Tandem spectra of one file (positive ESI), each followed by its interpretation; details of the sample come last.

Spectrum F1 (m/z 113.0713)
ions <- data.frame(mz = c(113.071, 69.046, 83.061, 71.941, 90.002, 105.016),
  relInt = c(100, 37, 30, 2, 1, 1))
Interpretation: Precursor loses CH2O to 83.061. Peaks explained: 83.061 C4H7N2+, 69.046 C3H5N2+. Ion formula probably C5H9N2O+. Confidence 0.81. RT = 0.1 min.
Candidates for C5H8N2O [M+H]+, with the chance of each: OCCn1ccnc1, p=0.26; morpholine-4-carbonitrile, N#CN1CCOCC1, p=0.03; N-isocyano-N-methyloxetan-3-amine, [C-]#[N+]N(C)C1COC1, p=0.03; none of these, p=0.68

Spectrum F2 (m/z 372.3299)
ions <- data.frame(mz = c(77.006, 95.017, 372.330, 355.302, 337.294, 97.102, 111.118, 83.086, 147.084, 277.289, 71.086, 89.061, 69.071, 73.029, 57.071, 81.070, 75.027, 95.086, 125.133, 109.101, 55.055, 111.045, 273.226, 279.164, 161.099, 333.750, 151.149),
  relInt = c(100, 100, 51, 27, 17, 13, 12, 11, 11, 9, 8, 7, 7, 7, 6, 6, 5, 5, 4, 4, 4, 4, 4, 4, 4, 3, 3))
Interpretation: Precursor loses H2O + NH3 to 337.294. By mass alone: 111.118 C8H15+, 97.102 C7H13+, 89.061 C4H9O2+, 83.086 C6H11+, 73.029 C3H5O2+, 71.086 C5H11+, 69.071 C5H9+, 57.071 C4H9+. RT = 0.2 min

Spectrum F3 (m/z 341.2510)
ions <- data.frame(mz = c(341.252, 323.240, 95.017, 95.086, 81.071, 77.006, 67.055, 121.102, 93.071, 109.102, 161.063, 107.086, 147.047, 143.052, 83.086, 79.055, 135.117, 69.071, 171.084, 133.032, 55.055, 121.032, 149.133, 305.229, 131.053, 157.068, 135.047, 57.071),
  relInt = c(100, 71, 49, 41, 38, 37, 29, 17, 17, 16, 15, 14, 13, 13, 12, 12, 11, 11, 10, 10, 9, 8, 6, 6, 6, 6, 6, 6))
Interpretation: By mass alone: 121.102 C9H13+, 109.102 C8H13+, 107.086 C8H11+, 95.086 C7H11+, 93.071 C7H9+, 83.086 C6H11+, 81.071 C6H9+, 67.055 C5H7+. RT = 0.2 min

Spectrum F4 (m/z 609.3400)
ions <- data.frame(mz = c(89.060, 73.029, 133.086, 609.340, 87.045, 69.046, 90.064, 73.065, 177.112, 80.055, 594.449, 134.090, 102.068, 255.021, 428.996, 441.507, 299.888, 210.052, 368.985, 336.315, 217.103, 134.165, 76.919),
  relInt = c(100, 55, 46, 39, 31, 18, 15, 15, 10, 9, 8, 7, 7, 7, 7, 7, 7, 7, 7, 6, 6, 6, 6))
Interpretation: [M+Na]+ of C34H50O8, probably Cc1cc(CCC(=O)OCCOCCOCCOC(=O)CCc2cc(C)c(O)c(C(C)(C)C)c2)cc(C(C)(C)C)c1O. Likely class: Benzene and substituted derivatives. This ion alone may not settle the call. Confidence 0.79. RT = 0.2 min

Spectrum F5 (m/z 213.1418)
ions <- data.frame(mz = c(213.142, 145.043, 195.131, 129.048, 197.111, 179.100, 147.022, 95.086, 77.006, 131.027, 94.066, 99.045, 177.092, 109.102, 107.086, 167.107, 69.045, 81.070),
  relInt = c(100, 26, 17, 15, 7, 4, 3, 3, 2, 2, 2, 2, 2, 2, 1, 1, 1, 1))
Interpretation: Precursor loses H2O to 195.131. By mass alone: 109.102 C8H13+, 107.086 C8H11+, 95.086 C7H11+, 94.066 C6H8N+. RT = 0.2 min

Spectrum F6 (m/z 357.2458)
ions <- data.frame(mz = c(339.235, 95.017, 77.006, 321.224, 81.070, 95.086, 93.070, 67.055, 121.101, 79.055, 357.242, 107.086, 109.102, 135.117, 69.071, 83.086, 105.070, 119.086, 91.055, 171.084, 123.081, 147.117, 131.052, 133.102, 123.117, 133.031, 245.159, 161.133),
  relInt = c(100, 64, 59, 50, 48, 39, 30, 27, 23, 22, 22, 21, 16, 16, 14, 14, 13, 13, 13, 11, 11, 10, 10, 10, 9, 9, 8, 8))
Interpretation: Precursor loses H2O to 339.235. Tentative formulas, best first: C20H37O3S+ 0.63. If C20H37O3S+: fragments: 339.235 C20H35O2S+, 95.017 C2H7O2S+. RT = 0.2 min

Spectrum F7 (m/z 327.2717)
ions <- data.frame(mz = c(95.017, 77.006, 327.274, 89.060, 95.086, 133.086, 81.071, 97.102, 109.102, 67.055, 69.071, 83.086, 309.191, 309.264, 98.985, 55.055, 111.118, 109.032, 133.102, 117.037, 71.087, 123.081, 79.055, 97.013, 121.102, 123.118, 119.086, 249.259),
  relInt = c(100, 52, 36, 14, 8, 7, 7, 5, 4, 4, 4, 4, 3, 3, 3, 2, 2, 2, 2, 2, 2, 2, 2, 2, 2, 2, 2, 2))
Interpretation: By mass alone: 95.086 C7H11+, 89.060 C4H9O2+, 81.071 C6H9+. RT = 0.2 min

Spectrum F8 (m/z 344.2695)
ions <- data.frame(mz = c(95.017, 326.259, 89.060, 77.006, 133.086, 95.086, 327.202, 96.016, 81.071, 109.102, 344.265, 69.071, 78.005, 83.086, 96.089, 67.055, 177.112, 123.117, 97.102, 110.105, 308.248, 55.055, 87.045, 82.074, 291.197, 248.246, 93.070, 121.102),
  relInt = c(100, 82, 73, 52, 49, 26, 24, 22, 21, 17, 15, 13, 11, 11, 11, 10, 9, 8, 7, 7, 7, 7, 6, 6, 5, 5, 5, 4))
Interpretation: Precursor loses H2O to 326.259. By mass alone: 133.086 C6H13O3+, 109.102 C8H13+, 95.086 C7H11+, 89.060 C4H9O2+, 83.086 C6H11+, 81.071 C6H9+, 69.071 C5H9+, 67.055 C5H7+. Often a marker: 133.086 (polyethylene glycol unit), 89.060 (polyethylene glycol unit); isomers are possible. RT = 0.2 min

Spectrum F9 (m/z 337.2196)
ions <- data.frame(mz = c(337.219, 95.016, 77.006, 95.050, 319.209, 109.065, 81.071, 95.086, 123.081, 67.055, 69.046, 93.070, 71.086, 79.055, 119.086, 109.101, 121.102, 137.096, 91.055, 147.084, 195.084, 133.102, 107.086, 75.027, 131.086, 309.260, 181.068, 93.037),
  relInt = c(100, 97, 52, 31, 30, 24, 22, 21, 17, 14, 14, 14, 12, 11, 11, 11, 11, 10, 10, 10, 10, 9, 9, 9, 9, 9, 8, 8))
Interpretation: Tentative formulas, best first: C20H33O2S+ 0.58. If C20H33O2S+: fragments: 95.016 C2H7O2S+, 77.006 C2H5OS+. RT = 0.2 min

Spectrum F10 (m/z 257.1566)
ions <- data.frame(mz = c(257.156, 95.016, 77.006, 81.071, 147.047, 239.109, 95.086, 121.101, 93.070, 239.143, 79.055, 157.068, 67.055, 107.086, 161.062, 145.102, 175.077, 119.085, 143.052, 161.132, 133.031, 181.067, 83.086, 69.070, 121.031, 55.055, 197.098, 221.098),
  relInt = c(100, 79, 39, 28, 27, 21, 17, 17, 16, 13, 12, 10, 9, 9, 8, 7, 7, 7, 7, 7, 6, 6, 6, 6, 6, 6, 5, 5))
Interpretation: Tentative formulas, best first: C14H25O2S+ 0.83. If C14H25O2S+: fragment formulas: 95.016 C2H7O2S+, 81.071 C6H9+, 77.006 C2H5OS+. RT = 0.2 min

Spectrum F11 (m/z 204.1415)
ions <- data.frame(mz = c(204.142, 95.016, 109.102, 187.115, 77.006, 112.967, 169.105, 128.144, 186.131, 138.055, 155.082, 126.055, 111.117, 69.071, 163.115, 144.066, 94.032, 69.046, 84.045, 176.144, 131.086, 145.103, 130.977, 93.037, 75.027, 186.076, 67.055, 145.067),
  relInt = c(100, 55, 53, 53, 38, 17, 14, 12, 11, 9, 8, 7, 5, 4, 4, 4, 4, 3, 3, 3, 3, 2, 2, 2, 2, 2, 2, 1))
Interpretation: Precursor loses NH3 to 187.115, H2O to 186.131, H2O + NH3 to 169.105. Main product ions: 187.115 C10H19OS+, 169.105 C10H17S+, 109.102 C8H13+, 77.006 C2H5OS+. Ion formula probably C10H22NOS+. Confidence 0.70. RT = 0.3 min

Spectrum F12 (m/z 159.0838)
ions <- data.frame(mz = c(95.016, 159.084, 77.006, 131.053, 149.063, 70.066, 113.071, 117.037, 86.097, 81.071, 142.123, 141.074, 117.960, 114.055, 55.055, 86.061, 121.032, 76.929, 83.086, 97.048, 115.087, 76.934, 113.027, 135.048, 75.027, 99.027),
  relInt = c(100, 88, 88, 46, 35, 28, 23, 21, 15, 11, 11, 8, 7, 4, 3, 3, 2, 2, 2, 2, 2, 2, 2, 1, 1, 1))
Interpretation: Precursor loses C2H4 to 131.053, C3H6 to 117.037. By mass alone: 86.097 C5H12N+, 81.071 C6H9+. RT = 0.3 min

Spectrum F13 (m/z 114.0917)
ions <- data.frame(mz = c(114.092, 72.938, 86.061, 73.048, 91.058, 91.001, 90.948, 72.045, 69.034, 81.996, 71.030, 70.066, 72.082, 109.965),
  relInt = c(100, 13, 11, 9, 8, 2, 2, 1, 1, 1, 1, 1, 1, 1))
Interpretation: Precursor loses C2H4 to 86.061. Ion formula probably C6H12NO+. The call may need more than this one scan. RT = 0.3 min

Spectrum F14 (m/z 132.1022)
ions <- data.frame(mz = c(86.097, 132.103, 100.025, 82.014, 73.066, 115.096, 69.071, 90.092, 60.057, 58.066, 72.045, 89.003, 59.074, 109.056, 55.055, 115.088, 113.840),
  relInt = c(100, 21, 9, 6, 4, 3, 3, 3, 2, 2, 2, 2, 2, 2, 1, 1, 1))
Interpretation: Precursor loses CH2O2 to 86.097. Fragments: 86.097 C5H12N+, 73.066 C4H9O+. [M+H]+ of C6H13NO2; a weak lead is Isoleucine, CCC(C)C(N)C(=O)O or something close to it. Likely class: Carboxylic acids and derivatives. Confidence 0.51. RT = 0.3 min.
Candidates for C6H13NO2 [M+H]+, with the chance of each: Isoleucine, CCC(C)C(N)C(=O)O, p=0.51; Leucine, CC(C)CC(N)C(=O)O, p=0.09; Norleucine, CCCCC(N)C(=O)O, p=0.03; none of these, p=0.37

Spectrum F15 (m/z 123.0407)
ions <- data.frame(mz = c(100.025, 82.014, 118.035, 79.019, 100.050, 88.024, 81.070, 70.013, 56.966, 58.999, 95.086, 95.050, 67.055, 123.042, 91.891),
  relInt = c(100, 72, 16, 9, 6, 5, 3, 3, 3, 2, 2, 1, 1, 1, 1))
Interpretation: Probably not a sample metabolite as such: magnesium adduct ion, MgC4H7N2O+. Confidence 0.92. RT = 0.4 min

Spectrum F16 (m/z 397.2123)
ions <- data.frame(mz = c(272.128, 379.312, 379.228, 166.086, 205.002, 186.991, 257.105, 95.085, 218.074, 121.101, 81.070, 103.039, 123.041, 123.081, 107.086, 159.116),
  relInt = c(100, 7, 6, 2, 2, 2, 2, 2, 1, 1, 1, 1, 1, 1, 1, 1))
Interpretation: Likely formula C23H28N2O4 ([M+H]+, ion C23H29N2O4+). Confidence 0.75. RT = 0.4 min

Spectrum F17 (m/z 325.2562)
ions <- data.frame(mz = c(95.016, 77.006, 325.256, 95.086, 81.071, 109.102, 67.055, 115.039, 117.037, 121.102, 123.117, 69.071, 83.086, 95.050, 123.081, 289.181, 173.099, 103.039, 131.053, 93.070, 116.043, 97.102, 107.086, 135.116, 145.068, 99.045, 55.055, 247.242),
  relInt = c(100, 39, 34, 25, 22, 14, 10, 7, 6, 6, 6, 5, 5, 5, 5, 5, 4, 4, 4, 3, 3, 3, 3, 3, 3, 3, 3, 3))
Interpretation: By mass alone: 123.117 C9H15+, 121.102 C9H13+, 115.039 C5H7O3+, 109.102 C8H13+, 95.086 C7H11+, 81.071 C6H9+, 69.071 C5H9+, 67.055 C5H7+. RT = 0.5 min

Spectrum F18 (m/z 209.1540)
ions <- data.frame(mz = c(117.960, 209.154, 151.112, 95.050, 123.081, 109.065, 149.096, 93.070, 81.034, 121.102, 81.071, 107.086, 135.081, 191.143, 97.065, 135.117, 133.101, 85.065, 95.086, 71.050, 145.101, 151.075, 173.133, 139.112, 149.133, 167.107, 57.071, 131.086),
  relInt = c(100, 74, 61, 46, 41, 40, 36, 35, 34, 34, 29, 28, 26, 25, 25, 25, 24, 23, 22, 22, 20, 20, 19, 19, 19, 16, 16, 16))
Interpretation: Precursor loses H2O to 191.143, 2 H2O to 173.133, C3H6 to 167.107, C2H4O2 to 149.133. Fragments: 151.112 C10H15O+, 149.096 C10H13O+, 123.081 C8H11O+, 109.065 C7H9O+, 95.050 C6H7O+, 93.070 C7H9+. Ion formula C13H21O2+; adduct and structure open. Confidence 1.00. RT = 0.5 min

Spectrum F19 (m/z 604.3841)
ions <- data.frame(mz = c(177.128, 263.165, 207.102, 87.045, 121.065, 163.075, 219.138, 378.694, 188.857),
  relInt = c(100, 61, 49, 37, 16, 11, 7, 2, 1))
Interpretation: Main product ions: 263.165 C16H23O3+, 177.128 C12H17O+. [M+NH4]+ of C34H50O8, probably Cc1cc(CCC(=O)OCCOCCOCCOC(=O)CCc2cc(C)c(O)c(C(C)(C)C)c2)cc(C(C)(C)C)c1O. Likely class: Benzene and substituted derivatives. Confidence 0.85. RT = 0.5 min.
Candidates for C34H50O8 [M+NH4]+, with the chance of each: Cc1cc(CCC(=O)OCCOCCOCCOC(=O)CCc2cc(C)c(O)c(C(C)(C)C)c2)cc(C(C)(C)C)c1O, p=0.85; none of these, p=0.15

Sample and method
Study organism: Homo sapiens
Mass spectrometer: Q Exactive
Preparation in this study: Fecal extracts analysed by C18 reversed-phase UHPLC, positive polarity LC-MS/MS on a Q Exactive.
Method: C18 RP-UHPLC, positive LC-MS/MS, Q Exactive
Study: SEED - Hyperbaric Follow-Up Nov 2020
Tags: human, fecal
